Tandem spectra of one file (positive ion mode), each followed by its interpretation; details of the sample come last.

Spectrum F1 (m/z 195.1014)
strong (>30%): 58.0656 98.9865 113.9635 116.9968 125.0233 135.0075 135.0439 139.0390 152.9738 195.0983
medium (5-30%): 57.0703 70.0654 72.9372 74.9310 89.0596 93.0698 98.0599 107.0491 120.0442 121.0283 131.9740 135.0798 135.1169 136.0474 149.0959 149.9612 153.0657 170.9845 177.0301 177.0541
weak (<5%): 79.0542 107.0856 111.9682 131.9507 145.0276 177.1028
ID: Precursor loses C4H8 to 139.0390, C2H4O2 to 135.0798. Low-mass fragments fit 153.0657 C7H9N2O2+, 149.0959 C10H13O+, 139.0390 C7H7O3+, 135.1169 C10H15+, 125.0233 C6H5O3+, 107.0491 C7H7O+, 93.0698 C7H9+, 89.0596 C4H9O2+, 70.0654 C4H8N+, 58.0656 C3H8N+, 57.0703 C4H9+. RT 4.9 min.

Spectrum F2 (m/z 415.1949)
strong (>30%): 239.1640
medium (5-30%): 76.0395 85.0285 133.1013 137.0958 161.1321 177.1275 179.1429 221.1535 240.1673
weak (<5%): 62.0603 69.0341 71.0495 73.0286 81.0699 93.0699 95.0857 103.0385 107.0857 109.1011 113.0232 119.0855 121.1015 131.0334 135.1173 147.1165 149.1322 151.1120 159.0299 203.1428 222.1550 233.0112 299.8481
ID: Ion formula probably C18H32NaO9+. RT 5.0 min.
Peak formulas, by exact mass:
239.1640: C14H23O3+
221.1535: C14H21O2+
179.1429: C12H19O+
177.1275: C12H17O+
161.1321: C12H17+
137.0958: C9H13O+
133.1013: C10H13+
85.0285: C4H5O2+

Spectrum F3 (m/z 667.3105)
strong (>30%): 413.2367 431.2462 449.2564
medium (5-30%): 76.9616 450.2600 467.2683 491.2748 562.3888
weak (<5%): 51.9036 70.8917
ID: Tentative formulas, best first: C32H52NaO11S+ (77% of fragment height). RT 5.0 min.

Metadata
Organism or sample type: Homo sapiens
MS platform: Q Exactive
Study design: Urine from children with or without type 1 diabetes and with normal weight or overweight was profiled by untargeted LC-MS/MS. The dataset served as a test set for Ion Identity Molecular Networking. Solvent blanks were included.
Method: C18 RP-UHPLC, positive mode, Q Exactive
Material: urine
Data set: IIN - Seed Urine Data
MassIVE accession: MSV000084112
